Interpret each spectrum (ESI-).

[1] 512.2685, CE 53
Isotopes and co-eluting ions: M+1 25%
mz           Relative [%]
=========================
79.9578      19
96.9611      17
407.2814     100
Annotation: Ion formula probably C26H42NO7S-. Likely class: Steroids and steroid derivatives. (p = 0.60). RT 2.6 min.
Possible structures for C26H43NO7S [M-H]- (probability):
  CC(CCC(=O)O)C1CCC2C3C(O)CC4CC(OC(=O)NS(C)=O)CCC4(C)C3CC(O)C12C (in silico) (0.13)
  not listed (0.87)
Assigned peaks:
  96.9611 HO4S-
  407.2814 C24H39O5- loss of C2H3NO2S

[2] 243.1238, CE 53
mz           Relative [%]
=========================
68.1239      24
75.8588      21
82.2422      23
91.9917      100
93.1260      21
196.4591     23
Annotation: Ion formula probably C12H19O5-. This scan alone may not settle the call. Some main peaks are unassigned, so the spectrum may be mixed. RT 0.8 min.

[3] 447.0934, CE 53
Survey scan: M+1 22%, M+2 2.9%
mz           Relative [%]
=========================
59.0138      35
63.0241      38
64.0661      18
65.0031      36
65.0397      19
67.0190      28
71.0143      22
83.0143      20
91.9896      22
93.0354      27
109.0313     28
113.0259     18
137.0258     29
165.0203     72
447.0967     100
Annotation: By mass alone: 83.0143 C4H3O2-, 71.0143 C3H3O2-, 67.0190 C4H3O-, 65.0397 C5H5-, 63.0241 C5H3-, 59.0138 C2H3O2-. RT 7.0 min.

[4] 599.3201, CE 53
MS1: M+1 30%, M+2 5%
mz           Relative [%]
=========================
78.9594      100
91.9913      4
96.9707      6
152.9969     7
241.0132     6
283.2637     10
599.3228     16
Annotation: Tentatively the lipid LPI 18:0 (C27H53O12P, [M-H]-). (p = 0.54). RT 7.8 min.
Assigned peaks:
  78.9594 O3P-
  152.9969 C3H6O5P-
  283.2637 C18H35O2-
  599.3228 C27H52O12P- (precursor)

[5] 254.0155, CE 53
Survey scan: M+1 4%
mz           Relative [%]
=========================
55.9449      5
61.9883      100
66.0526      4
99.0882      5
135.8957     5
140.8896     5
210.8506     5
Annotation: Tentative formulas, best first: C7H12NO5S2- (score 0.08, explains 40%). RT 9.6 min.

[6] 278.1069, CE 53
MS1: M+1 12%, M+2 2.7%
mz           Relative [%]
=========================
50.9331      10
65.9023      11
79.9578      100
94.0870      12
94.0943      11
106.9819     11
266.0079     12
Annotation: Tentative formulas, best first: C11H20NO5S- (score 0.22, explains 33%). RT 1.1 min.

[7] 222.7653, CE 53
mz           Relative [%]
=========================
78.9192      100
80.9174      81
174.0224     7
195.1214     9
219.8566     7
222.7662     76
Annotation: Reads as inorganic or metal-containing ion. (p = 0.65). RT 7.2 min.

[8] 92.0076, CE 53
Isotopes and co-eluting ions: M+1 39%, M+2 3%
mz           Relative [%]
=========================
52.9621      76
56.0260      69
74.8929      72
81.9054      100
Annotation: Reads as inorganic or metal-containing ion. (p = 0.65). RT 4.6 min.

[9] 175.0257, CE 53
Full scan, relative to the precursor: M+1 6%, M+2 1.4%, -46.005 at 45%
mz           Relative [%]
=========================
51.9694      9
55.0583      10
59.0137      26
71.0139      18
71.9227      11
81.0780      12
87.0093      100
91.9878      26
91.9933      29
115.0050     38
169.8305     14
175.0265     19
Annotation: The ion at 87.0093 would be the monomer if this is a proton-bound dimer. Losses from the precursor: C2H4O2 to 115.0050. By mass alone: 87.0093 C3H3O3-, 71.0139 C3H3O2-, 59.0137 C2H3O2-. RT 7.3 min.

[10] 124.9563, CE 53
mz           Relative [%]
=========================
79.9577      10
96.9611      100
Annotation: Ion formula probably CH3O3P2-. (p = 0.51). RT 1.5 min.

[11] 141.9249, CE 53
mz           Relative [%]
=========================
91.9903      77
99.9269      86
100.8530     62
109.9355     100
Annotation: Reads as inorganic or metal-containing ion. (p = 0.65). RT 5.4 min.

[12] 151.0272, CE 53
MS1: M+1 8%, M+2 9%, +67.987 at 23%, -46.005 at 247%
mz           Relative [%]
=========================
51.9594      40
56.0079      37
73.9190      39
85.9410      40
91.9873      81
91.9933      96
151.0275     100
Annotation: Reads as inorganic or metal-containing ion. (p = 0.65). RT 5.7 min.

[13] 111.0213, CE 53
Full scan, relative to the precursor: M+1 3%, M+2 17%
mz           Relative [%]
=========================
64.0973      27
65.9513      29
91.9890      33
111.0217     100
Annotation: Ion formula probably C2H8O3P-. May be an in-source fragment. RT 9.4 min.

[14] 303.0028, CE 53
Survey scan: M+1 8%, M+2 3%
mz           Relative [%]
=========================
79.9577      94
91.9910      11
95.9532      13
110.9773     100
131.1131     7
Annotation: Probably not a sample metabolite as such: calcium adduct ion, CaC9H11O9-. (p = 0.56). RT 2.9 min.

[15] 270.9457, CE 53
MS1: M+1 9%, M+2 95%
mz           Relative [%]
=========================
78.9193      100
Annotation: Reads as inorganic or metal-containing ion. (p = 0.65). RT 7.1 min.

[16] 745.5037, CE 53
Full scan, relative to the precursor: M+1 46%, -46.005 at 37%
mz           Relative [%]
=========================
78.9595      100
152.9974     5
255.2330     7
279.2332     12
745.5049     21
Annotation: Tentative formulas, best first: C41H70N4O6P- (score 0.10, explains 76%). RT 4.4 min.

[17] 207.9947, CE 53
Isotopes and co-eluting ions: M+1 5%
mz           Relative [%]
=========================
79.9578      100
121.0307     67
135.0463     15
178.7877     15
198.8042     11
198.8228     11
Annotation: Reads as multiply charged ion. Another ion of the same compound would help confirm this. (p = 0.90). RT 7.5 min.

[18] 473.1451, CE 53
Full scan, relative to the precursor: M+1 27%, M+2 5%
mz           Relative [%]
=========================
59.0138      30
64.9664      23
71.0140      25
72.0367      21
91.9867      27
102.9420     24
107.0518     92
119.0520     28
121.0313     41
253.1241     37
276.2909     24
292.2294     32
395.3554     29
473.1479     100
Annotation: By mass alone: 71.0140 C3H3O2-, 59.0138 C2H3O2-. RT 5.7 min.

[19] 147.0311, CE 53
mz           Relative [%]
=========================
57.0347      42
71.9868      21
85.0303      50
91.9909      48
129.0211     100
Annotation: Losses from the precursor: H2O to 129.0211. By mass alone: 57.0347 C3H5O-. The spectrum may be mixed. RT 3.7 min.

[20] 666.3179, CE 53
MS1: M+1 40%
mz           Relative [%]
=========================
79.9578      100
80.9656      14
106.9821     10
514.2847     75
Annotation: Tentative formulas, best first: C37H46F2N3O4S- (score 0.18, explains 83%). RT 5.1 min.

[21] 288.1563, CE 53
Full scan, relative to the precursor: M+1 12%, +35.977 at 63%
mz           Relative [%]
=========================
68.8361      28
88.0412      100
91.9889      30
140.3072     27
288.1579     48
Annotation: Ion C12H22N3O5-, likely [M-H]- of C12H23N3O5; structure open. This scan alone may not settle the call. (p = 0.89). RT 9.7 min.
Assigned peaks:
  88.0412 C3H6NO2-
  288.1579 C12H22N3O5- (precursor)

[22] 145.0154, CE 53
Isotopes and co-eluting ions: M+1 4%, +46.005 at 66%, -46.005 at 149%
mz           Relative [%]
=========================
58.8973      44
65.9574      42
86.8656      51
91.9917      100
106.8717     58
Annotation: Reads as inorganic or metal-containing ion. (p = 0.65). RT 7.0 min.

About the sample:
Organism or sample type: Mus musculus
Acquired on: Thermo Q Exactive Orbitrap
Material: duodenum intestinal content
Treatment: intracerebroventricular leptin
Time: 4 h after injection
Dose: 3 µg per mouse
This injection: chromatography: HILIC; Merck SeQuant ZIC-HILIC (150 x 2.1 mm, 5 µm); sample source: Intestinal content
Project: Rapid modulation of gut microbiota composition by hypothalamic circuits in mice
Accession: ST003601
